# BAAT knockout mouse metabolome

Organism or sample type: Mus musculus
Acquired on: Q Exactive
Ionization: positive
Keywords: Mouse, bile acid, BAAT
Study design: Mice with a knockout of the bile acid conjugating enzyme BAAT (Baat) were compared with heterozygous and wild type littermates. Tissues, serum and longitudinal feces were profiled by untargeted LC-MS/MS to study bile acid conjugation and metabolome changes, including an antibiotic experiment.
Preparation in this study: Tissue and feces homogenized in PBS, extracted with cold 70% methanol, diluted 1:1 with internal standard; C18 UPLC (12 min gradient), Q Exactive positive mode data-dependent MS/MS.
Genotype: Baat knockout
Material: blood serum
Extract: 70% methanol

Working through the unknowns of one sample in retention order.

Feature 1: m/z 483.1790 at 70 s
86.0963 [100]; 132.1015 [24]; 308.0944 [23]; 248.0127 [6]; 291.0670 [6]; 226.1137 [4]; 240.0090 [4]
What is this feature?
By mass alone: 132.1015 C6H14NO2+, 86.0963 C5H12N+. Tentative formulas, best first: C22H31N2O8S+, score 0.20.

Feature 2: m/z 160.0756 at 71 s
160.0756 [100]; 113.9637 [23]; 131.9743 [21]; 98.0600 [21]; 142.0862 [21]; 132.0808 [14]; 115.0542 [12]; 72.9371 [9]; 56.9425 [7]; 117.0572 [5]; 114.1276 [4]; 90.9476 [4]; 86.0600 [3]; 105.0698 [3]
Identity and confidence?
Ion formula C10H10NO+; adduct and structure open. This scan alone may not settle the call.

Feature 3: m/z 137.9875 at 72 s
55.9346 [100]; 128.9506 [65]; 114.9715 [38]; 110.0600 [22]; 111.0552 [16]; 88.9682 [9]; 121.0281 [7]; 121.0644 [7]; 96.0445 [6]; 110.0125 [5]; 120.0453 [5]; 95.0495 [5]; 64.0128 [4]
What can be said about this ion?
Reads as inorganic or metal-containing ion.
